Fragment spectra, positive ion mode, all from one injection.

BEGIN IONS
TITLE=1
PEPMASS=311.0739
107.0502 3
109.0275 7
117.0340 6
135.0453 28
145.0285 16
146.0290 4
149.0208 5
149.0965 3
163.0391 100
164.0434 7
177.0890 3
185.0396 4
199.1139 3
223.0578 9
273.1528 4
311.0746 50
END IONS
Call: Ion C12H16NaO8+, likely [M+Na]+ of C12H16O8; structure open. This ion alone may not settle the call. Estimated probability 0.71. Retention 48 s.
Peak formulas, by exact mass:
  109.0275 C6H5O2+
  117.0340 C8H5O+
  145.0285 C9H5O2+
  149.0208 C6H6NaO3+
  163.0391 C9H7O3+
  223.0578 C9H12NaO5+
  311.0746 C12H16NaO8+ (precursor)

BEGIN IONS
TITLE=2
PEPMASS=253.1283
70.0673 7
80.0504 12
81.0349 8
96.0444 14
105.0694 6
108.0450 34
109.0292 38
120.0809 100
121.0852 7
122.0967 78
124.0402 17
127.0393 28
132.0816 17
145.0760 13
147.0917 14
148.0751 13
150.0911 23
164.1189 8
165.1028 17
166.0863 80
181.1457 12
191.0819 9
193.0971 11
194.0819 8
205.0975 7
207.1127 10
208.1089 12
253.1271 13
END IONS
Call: Ion C11H17N4O3+, likely [M+H]+ of C11H16N4O3; structure open. Estimated probability 0.83. Retention 34 s.
Peak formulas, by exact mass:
  80.0504 C5H6N+
  96.0444 C5H6NO+
  105.0694 C8H9+
  108.0450 C6H6NO+
  109.0292 C6H5O2+
  120.0809 C8H10N+
  122.0967 C8H12N+
  124.0402 C6H6NO2+
  127.0393 C6H7O3+
  132.0816 C9H10N+
  145.0760 C9H9N2+
  147.0917 C9H11N2+
  148.0751 C9H10NO+
  150.0911 C9H12NO+
  164.1189 C9H14N3+
  165.1028 C9H13N2O+
  166.0863 C9H12NO2+
  181.1457 C9H17N4+
  191.0819 C10H11N2O2+
  193.0971 C10H13N2O2+
  194.0819 C10H12NO3+
  208.1089 C10H14N3O2+
  253.1271 C11H17N4O3+ (precursor)

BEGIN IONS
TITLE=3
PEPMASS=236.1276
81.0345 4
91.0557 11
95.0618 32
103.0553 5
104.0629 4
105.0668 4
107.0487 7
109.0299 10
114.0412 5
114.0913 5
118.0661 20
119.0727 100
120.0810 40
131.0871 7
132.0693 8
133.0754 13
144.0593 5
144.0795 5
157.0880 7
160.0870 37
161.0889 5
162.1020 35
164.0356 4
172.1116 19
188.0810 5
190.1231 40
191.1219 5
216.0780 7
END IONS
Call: Ion C13H18NO3+, likely [M+H]+ of C13H17NO3; structure open. Estimated probability 0.77. Retention 59 s.
Peak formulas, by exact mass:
  81.0345 C5H5O+
  103.0553 C8H7+
  107.0487 C7H7O+
  114.0913 C6H12NO+
  118.0661 C8H8N+
  119.0727 C8H9N+•
  120.0810 C8H10N+
  172.1116 C12H14N+
  190.1231 C12H16NO+

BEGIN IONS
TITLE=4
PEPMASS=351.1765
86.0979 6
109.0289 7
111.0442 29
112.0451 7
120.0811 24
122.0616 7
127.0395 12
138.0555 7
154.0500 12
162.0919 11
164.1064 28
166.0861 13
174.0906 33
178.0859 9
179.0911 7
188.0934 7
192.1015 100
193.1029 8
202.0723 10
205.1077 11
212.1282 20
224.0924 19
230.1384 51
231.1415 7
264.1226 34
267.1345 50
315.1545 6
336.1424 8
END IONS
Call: Ion C14H27N2O8+, likely [M+H]+ of C14H26N2O8; structure open. This scan alone may not settle the call. Estimated probability 0.92. Retention 31 s.
Peak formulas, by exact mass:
  109.0289 C6H5O2+
  111.0442 C6H7O2+
  120.0811 C8H10N+
  127.0395 C6H7O3+
  138.0555 C7H8NO2+
  154.0500 C7H8NO3+
  162.0919 C10H12NO+
  164.1064 C10H14NO+
  166.0861 C9H12NO2+
  174.0906 C11H12NO+
  178.0859 C10H12NO2+
  179.0911 C7H15O5+
  192.1015 C11H14NO2+
  202.0723 C8H12NO5+
  205.1077 C9H17O5+
  212.1282 C11H18NO3+
  224.0924 C11H14NO4+
  230.1384 C11H20NO4+
  267.1345 C13H19N2O4+
  315.1545 C14H23N2O6+

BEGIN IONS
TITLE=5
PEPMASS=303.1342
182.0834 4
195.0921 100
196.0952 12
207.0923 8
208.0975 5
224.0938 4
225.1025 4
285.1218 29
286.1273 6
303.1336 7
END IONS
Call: Tentatively Aspergillspin B, OCC(O)C(O)CC(O)c1nccc2c1[nH]c1ccccc12 (C16H18N2O4, [M+H]+). Estimated probability 0.63. Retention 135 s.
Candidates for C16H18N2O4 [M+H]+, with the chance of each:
  Aspergillspin B, OCC(O)C(O)CC(O)c1nccc2c1[nH]c1ccccc12, p=63%
  none of these, p=37%
Peak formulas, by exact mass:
  195.0921 C13H11N2+
  207.0923 C14H11N2+
  208.0975 C11H14NO3+
  225.1025 C14H13N2O+
  303.1336 C16H19N2O4+ (precursor)

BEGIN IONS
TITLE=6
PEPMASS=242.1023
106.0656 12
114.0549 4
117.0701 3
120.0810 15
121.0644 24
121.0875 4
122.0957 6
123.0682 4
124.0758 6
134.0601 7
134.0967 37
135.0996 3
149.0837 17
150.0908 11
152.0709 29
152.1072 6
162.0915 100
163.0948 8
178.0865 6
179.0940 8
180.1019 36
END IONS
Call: Best ion formula, uncertain: C11H16NO5+. Estimated probability 0.70. Retention 22 s.
Peak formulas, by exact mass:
  106.0656 C7H8N+
  120.0810 C8H10N+
  121.0644 C8H9O+
  122.0957 C8H12N+
  124.0758 C7H10NO+
  134.0601 C8H8NO+
  134.0967 C9H12N+
  149.0837 C9H11NO+•
  150.0908 C9H12NO+
  152.0709 C8H10NO2+
  152.1072 C9H14NO+
  162.0915 C10H12NO+
  178.0865 C10H12NO2+
  180.1019 C10H14NO2+

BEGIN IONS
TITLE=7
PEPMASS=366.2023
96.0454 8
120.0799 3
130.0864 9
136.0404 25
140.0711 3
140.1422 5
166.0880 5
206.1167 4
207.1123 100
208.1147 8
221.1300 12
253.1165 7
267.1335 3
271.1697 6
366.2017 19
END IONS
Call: Best ion formula, uncertain: C18H28N3O5+. Estimated probability 0.61. Retention 200 s.
Candidates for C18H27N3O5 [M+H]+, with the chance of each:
  Ser-Phe-Ile, CCC(C)C(NC(=O)C(Cc1ccccc1)NC(=O)C(N)CO)C(=O)O, p=5%
  Tyr-Ala-Leu, CC(C)CC(NC(=O)C(C)NC(=O)C(N)Cc1ccc(O)cc1)C(=O)O, p=4%
  Ala-Tyr-Ile, CCC(C)C(NC(=O)C(Cc1ccc(O)cc1)NC(=O)C(C)N)C(=O)O, p=3%
  none of these, p=88%
Peak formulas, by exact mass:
  96.0454 C5H6NO+
  130.0864 C6H12NO2+
  136.0404 C7H6NO2+
  207.1123 C11H15N2O2+
  221.1300 C12H17N2O2+
  366.2017 C18H28N3O5+ (precursor)

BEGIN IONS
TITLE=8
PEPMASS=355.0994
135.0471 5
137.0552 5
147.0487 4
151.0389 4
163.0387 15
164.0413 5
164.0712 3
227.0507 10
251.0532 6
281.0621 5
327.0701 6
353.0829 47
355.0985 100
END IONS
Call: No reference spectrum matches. Ranked ion formulas (unconfirmed): C12H23N2O6S2+ 0.35. Retention 141 s.

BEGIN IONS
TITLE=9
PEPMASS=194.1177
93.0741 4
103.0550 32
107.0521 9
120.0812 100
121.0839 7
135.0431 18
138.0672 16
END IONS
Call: Tentatively Ethyl L-phenylalanate, CCOC(=O)C(N)Cc1ccccc1 (C11H15NO2, [M+H]+). Likely class: Carboxylic acids and derivatives. Estimated probability 0.63. Retention 189 s.
Candidates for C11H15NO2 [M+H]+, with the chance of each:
  Ethyl L-phenylalanate, CCOC(=O)C(N)Cc1ccccc1, p=63%
  none of these, p=37%
Peak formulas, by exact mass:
  103.0550 C8H7+
  120.0812 C8H10N+
  138.0672 C8H10O2+•

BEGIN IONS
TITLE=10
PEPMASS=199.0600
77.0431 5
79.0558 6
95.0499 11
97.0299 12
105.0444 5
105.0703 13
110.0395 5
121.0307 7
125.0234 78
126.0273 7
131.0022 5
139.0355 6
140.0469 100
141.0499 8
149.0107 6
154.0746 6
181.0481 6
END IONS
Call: Tentatively Syringic acid, COc1cc(C(=O)O)cc(OC)c1O (C9H10O5, [M+H]+). The call may need more than this one scan. Estimated probability 0.51. Retention 160 s.
Candidates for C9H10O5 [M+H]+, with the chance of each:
  Syringic acid, COc1cc(C(=O)O)cc(OC)c1O, p=51%
  none of these, p=49%
Peak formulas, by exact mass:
  95.0499 C6H7O+
  125.0234 C6H5O3+
  140.0469 C7H8O3+•

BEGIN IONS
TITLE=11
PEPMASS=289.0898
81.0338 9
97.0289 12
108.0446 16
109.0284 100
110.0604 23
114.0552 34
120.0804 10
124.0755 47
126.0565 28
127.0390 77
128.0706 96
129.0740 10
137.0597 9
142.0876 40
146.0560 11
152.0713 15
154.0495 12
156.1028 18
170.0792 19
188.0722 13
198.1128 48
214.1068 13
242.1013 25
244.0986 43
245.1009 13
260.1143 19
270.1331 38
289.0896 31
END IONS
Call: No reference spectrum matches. Formula: undetermined. Low-mass fragments fit 152.0713 C8H10NO2+, 114.0552 C5H8NO2+, 110.0604 C6H8NO+, 108.0446 C6H6NO+, 97.0289 C5H5O2+, 81.0338 C5H5O+. Retention 35 s.

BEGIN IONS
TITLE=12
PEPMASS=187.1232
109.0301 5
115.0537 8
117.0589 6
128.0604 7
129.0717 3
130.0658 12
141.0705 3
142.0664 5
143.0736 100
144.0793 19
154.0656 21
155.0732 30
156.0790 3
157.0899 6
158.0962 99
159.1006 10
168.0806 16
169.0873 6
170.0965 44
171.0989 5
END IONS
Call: Tentatively Tetrahydroharman, CC1NCCc2c1[nH]c1ccccc21 (C12H14N2, [M+H]+). Estimated probability 0.63. Retention 179 s.
Candidates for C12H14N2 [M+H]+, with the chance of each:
  Tetrahydroharman, CC1NCCc2c1[nH]c1ccccc21, p=63%
  1-methyl-2,3,4,5-tetrahydro-1H-pyrido[4,3-b]indole, CC1NCCc2[nH]c3ccccc3c21, p=6%
  none of these, p=31%
Peak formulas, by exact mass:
  115.0537 C9H7+
  130.0658 C9H8N+
  143.0736 C10H9N+•
  155.0732 C11H9N+•
  158.0962 C11H12N+
  170.0965 C12H12N+

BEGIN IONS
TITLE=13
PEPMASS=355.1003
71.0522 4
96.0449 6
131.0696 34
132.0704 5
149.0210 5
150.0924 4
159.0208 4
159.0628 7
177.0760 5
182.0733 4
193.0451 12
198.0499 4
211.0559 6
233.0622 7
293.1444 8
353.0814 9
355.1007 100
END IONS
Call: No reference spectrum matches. Formula: undetermined. Low-mass fragments fit 150.0924 C9H12NO+, 96.0449 C5H6NO+. Retention 75 s.

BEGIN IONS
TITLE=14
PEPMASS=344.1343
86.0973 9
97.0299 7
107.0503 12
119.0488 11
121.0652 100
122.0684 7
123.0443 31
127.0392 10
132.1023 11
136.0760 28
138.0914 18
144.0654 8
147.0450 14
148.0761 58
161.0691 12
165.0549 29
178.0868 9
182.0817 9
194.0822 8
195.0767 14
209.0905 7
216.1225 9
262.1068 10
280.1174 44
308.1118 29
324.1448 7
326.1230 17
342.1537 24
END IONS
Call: Likely N-Fructosyl tyrosine, O=C(O)C(Cc1ccc(O)cc1)NCC1(O)OC(CO)C(O)C1O or a close isomer (C15H21NO8, [M+H]+). Estimated probability 0.77. Retention 23 s.
Candidates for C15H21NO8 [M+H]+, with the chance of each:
  N-(1-deoxy-fructopyranos-1-yl)-tyrosine betaine, O=C(O)C(Cc1ccc(O)cc1)NCC1(O)OCC(O)C(O)C1O, p=16%
  N-Fructosyl tyrosine, O=C(O)C(Cc1ccc(O)cc1)NCC1(O)OC(CO)C(O)C1O, p=16%
  O=C(O)C(Cc1ccc(O)cc1)NCC(=O)C(O)C(O)C(O)CO, p=4%
  none of these, p=64%
Peak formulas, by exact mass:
  86.0973 C5H12N+
  119.0488 C8H7O+
  121.0652 C8H9O+
  123.0443 C7H7O2+
  127.0392 C6H7O3+
  132.1023 C6H14NO2+
  136.0760 C8H10NO+
  138.0914 C8H12NO+
  144.0654 C6H10NO3+
  147.0450 C9H7O2+
  148.0761 C9H10NO+
  165.0549 C9H9O3+
  178.0868 C10H12NO2+
  182.0817 C9H12NO3+
  194.0822 C10H12NO3+
  216.1225 C10H18NO4+
  262.1068 C14H16NO4+
  280.1174 C14H18NO5+
  308.1118 C15H18NO6+
  326.1230 C15H20NO7+

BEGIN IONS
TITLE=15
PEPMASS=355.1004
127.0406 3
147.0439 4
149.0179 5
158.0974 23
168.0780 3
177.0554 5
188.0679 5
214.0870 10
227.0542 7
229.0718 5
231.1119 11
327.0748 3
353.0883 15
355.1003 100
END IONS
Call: Best ion formula, uncertain: C16H19O9+. This scan alone may not settle the call. Retention 111 s.

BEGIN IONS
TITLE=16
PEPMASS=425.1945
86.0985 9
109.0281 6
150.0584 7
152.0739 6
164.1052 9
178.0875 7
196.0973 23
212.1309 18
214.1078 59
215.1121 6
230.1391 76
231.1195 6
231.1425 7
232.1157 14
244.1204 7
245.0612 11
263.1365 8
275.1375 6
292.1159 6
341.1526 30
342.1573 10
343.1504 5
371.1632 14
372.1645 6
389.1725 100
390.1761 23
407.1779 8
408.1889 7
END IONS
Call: Best ion formula, uncertain: C20H29N2O8+. Estimated probability 0.52. Retention 69 s.
Candidates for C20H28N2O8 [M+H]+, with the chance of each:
  O=C(O)C(Cc1ccccc1)NC(=O)C1CCCN1CC1(O)OC(CO)C(O)C1O (in silico), p=9%
  O=C(O)C(Cc1ccccc1)NC(=O)C1CCCN1CC(=O)C(O)C(O)C(O)CO (in silico), p=4%
  none of these, p=87%
Peak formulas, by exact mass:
  109.0281 C6H5O2+
  178.0875 C10H12NO2+
  196.0973 C10H14NO3+
  212.1309 C14H16N2+•
  214.1078 C10H16NO4+
  230.1391 C11H20NO4+
  343.1504 C15H23N2O7+
  389.1725 C20H25N2O6+

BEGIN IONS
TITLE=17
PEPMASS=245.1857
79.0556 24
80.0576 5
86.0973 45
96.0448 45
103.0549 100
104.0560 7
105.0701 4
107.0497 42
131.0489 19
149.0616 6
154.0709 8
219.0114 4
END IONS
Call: Tentatively Leucylleucine, CC(C)CC(N)C(=O)NC(CC(C)C)C(=O)O or a related isomer (C12H24N2O3, [M+H]+). This scan alone may not settle the call. Estimated probability 0.60. Retention 156 s.
Candidates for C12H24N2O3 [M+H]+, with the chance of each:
  Leucylleucine, CC(C)CC(N)C(=O)NC(CC(C)C)C(=O)O, p=10%
  Isoleucylisoleucine, CCC(C)C(N)C(=O)NC(C(=O)O)C(C)CC, p=5%
  H-Leu-Ile-OH, CCC(C)C(NC(=O)C(N)CC(C)C)C(=O)O, p=5%
  H-Ile-Leu-OH, CCC(C)C(N)C(=O)NC(CC(C)C)C(=O)O, p=3%
  none of these, p=77%
Peak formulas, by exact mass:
  86.0973 C5H12N+
  96.0448 C5H6NO+
  103.0549 C8H7+
  105.0701 C8H9+
  107.0497 C7H7O+
  131.0489 C9H7O+

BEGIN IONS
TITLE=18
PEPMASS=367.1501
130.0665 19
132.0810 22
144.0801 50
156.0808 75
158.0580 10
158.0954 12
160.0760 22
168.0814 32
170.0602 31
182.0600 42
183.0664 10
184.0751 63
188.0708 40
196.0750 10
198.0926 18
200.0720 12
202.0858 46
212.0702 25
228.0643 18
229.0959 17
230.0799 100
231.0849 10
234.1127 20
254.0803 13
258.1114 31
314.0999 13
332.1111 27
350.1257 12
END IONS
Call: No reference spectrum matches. Ranked ion formulas (unconfirmed): C17H23N2O7+ 0.84. If right, neutral C17H22N2O7, [M+H]+. Under C17H23N2O7+: fragments: 350.1257 C17H20NO7+, 332.1111 C17H18NO6+, 258.1114 C15H16NO3+, 254.0803 C15H12NO3+, 234.1127 C13H16NO3+, 202.0858 C12H12NO2+, 200.0720 C12H10NO2+, 198.0926 C13H12NO+, 196.0750 C13H10NO+, 188.0708 C11H10NO2+, 184.0751 C12H10NO+, 183.0664 C9H11O4+, 182.0600 C12H8NO+, 170.0602 C11H8NO+, 168.0814 C12H10N+, 160.0760 C10H10NO+, 156.0808 C11H10N+, 144.0801 C10H10N+, 132.0810 C9H10N+. Retention 61 s.

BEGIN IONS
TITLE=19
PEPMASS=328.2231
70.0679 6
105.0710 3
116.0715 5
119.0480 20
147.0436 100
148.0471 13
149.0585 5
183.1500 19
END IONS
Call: Tentatively CCC(C)C(NC(=O)C1CCCN1C(=O)C(N)C(C)C)C(=O)O or a related isomer (C16H29N3O4, [M+H]+). This scan alone may not settle the call. Estimated probability 0.51. Retention 175 s.
Candidates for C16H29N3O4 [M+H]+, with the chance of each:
  Ile-Pro-Val, CCC(C)C(N)C(=O)N1CCCC1C(=O)NC(C(=O)O)C(C)C, p=24%
  Leu-Pro-Val, CC(C)CC(N)C(=O)N1CCCC1C(=O)NC(C(=O)O)C(C)C, p=8%
  CCC(C)C(NC(=O)C1CCCN1C(=O)C(N)C(C)C)C(=O)O, p=3%
  none of these, p=65%
Peak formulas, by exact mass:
  116.0715 C5H10NO2+
  119.0480 C6H5N3+•
  147.0436 C9H7O2+
  183.1500 C10H19N2O+

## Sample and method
Source given for the study: food metagenome
Mass spectrometer: maXis
Preparation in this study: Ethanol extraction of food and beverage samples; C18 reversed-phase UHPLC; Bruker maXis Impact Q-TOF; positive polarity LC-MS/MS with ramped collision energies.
Material: food and beverage
Extract: ethanol
Method: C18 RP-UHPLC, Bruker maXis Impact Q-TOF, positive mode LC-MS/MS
Study: Global Foodomics dataset 3500
Keywords: food
Accession: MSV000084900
